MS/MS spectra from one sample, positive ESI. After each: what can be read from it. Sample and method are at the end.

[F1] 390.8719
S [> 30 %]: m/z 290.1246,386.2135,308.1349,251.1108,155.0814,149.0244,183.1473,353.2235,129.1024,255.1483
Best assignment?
Low-mass fragments fit 129.1024 C6H13N2O+. No confident formula. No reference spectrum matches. Retention 3.0 min.

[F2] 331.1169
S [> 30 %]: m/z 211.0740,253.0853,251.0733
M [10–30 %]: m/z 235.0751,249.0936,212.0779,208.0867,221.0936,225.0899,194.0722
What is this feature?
Likely formula C18H18O6 ([M+H]+, ion C18H19O6+). Retention 4.2 min.

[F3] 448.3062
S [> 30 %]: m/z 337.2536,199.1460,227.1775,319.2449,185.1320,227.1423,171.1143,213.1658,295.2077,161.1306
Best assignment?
Ion formula C26H42NO5+; adduct and structure open. A better scan would help confirm this. Retention 5.1 min.

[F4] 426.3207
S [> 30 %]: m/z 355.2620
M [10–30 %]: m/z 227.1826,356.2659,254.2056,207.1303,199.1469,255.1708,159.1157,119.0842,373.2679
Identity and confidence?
[M+NH4]+ of C24H40O5; probably cholic acid, CC(CCC(=O)O)C1CCC2C3C(O)CC4CC(O)CCC4(C)C3CC(O)C12C or a near isomer. Much of the strong signal is not assigned to this ion. Retention 5.5 min.

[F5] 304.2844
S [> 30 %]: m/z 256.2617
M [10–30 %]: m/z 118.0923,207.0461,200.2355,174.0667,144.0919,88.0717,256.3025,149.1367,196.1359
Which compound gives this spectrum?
Tentative composition C17H38NO3+. Retention 5.8 min.

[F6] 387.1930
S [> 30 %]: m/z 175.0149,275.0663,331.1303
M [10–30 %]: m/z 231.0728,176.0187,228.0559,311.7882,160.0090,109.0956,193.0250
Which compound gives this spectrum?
Tentative composition C21H27N2O5+. A better scan would help confirm this. Retention 6.0 min.

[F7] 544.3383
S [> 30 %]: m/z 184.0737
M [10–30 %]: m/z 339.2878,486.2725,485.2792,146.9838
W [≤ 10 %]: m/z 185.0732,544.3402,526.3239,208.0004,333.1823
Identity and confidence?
Likely formula C28H50NO7P ([M+H]+, ion C28H51NO7P+). Likely class: Glycerophospholipids. Estimated probability 0.74. Retention 6.6 min.
Fragment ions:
146.9838 C4H4O4P+
208.0004 C5H7NO6P+
333.1823 C16H30O5P+
339.2878 C21H39O3+
486.2725 C25H43O7P+•
544.3402 precursor

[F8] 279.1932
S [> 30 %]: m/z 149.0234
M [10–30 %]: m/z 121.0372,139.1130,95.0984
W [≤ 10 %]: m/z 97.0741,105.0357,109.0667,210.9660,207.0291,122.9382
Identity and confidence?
No confident formula. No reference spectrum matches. Retention 6.6 min.

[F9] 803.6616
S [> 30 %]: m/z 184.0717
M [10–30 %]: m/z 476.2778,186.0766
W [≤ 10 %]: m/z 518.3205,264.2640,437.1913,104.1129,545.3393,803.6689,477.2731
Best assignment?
Tentatively the lipid SM 40:1;O3 (C45H91N2O7P, [M+H]+). Estimated probability 0.58. Retention 6.7 min.

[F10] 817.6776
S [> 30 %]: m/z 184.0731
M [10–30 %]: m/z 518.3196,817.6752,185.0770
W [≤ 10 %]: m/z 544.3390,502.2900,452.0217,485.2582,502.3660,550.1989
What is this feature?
Tentatively the lipid PC O-38:2 (C46H90NO7P, [M+NH4]+). Estimated probability 0.58. Retention 6.8 min.
Fragment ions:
502.3660 C27H53NO5P+
817.6752 precursor

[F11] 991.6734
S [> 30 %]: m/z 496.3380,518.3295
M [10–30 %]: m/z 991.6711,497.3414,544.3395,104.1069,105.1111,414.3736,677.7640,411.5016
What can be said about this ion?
Tentatively the lipid LPC 16:0 (C24H50NO7P, [2M+H]+). This ion alone may not settle the call. Estimated probability 0.54. Retention 6.8 min.
Fragment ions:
104.1069 C5H14NO+
414.3736 C28H48NO+
496.3380 C24H51NO7P+
677.7640 C46H97N2+
991.6711 precursor

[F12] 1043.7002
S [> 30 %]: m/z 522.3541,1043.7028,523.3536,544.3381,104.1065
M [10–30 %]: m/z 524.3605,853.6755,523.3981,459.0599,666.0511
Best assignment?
Tentative composition C52H105N2O14P2+. A better scan would help confirm this. Much of the strong signal is not assigned to this ion. Retention 7.0 min.

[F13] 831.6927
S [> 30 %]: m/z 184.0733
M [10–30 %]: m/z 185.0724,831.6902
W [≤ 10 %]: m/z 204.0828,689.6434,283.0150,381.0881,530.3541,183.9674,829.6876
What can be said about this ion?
Likely formula C47H92NO7P ([M+NH4]+, ion C47H96N2O7P+). Estimated probability 0.75. Retention 7.0 min.

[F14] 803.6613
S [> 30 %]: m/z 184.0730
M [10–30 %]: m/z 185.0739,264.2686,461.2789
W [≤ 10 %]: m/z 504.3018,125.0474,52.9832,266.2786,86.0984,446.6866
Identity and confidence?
Tentative composition C45H92N2O7P+. Retention 7.1 min.
Fragment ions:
264.2686 C18H34N+

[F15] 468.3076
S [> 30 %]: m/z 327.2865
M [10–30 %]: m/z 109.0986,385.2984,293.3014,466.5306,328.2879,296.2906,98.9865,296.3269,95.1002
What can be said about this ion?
Ion formula C22H47NO7P+; adduct and structure open. A better scan would help confirm this. Retention 7.1 min.

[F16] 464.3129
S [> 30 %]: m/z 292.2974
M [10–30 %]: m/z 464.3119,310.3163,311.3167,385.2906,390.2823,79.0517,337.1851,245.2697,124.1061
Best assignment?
Ion formula C23H47NO6P+; adduct and structure open. A better scan would help confirm this. Retention 7.1 min.

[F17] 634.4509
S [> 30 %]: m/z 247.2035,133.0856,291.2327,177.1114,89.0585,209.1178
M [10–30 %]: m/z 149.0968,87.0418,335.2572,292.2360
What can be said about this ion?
Ion formula C33H64NO10+; adduct and structure open. A better scan would help confirm this. Retention 7.4 min.

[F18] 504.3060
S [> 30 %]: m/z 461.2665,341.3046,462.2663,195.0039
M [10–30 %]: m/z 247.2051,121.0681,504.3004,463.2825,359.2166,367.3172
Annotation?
Tentative composition C23H48NNaO7P+. Retention 7.4 min.

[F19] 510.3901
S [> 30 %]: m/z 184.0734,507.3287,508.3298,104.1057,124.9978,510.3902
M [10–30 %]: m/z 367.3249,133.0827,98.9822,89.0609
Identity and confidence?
Ion formula C26H57NO6P+; adduct and structure open. Much of the strong signal is not assigned to this ion. Retention 7.5 min.

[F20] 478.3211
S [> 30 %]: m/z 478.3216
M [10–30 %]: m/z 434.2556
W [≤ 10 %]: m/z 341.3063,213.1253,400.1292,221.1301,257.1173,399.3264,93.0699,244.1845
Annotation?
Tentative composition C33H40N3+. A better scan would help confirm this. Retention 7.6 min.

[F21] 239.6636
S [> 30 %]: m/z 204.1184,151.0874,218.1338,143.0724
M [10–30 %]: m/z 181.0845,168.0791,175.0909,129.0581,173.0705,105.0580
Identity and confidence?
No confident formula. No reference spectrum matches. Retention 7.6 min.

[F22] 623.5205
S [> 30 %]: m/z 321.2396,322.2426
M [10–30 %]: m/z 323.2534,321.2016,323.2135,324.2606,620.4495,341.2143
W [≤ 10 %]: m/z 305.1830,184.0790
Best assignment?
Ion formula C36H72NaO6+; adduct and structure open. A better scan would help confirm this. Estimated probability 0.91. Retention 7.7 min.
Fragment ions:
321.2396 C18H34NaO3+
323.2534 C18H36NaO3+

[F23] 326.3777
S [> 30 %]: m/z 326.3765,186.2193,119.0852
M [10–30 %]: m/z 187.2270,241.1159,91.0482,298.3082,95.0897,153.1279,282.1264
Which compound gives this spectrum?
Tentative composition C22H48N+. Much of the strong signal is not assigned to this ion. Retention 7.7 min.

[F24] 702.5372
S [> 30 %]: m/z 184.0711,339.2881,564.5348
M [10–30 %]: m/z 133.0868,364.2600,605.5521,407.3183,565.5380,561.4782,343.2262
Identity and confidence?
Low-mass fragments fit 133.0868 C6H13O3+. Possible markers: 133.0868 (polyethylene glycol unit). No confident formula. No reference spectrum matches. Retention 7.7 min.

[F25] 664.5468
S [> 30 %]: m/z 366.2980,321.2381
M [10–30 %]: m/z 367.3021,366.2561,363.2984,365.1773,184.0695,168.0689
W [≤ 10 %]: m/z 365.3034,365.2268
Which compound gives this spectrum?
Tentative composition C40H74NO6+. A better scan would help confirm this. Retention 7.8 min.

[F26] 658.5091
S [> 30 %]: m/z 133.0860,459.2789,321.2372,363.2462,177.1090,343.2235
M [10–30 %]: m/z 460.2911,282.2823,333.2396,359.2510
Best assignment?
Tentative composition C33H72NO11+. A better scan would help confirm this. Retention 7.9 min.

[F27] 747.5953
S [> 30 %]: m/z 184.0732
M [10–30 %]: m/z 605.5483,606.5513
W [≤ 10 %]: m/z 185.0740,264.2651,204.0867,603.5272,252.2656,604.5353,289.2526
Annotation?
Tentative composition C41H84N2O7P+. A better scan would help confirm this. Estimated probability 0.68. Retention 8.2 min.

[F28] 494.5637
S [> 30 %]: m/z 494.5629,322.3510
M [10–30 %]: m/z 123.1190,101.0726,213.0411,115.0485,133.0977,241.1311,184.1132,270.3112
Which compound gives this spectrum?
Tentative composition C34H72N+. A better scan would help confirm this. Much of the strong signal is not assigned to this ion. Retention 8.2 min.

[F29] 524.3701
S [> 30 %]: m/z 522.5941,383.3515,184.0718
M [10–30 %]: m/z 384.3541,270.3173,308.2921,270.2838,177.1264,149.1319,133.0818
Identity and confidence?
Tentative composition C26H55NO7P+. Retention 8.4 min.

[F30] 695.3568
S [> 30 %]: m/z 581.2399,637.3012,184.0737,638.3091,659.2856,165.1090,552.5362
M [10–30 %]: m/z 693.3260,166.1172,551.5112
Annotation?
No confident formula. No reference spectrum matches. Retention 8.7 min.

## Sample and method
Organism listed for the study: Pseudomonas aeruginosa group
Instrument: maXis
Study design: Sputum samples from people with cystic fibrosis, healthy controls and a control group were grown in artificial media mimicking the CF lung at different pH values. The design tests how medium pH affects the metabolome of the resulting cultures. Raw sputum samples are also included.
Setting: pH 7
Material: sputum culture in artificial CF medium
Health: cystic fibrosis
Data set: WinCF pH Experiments
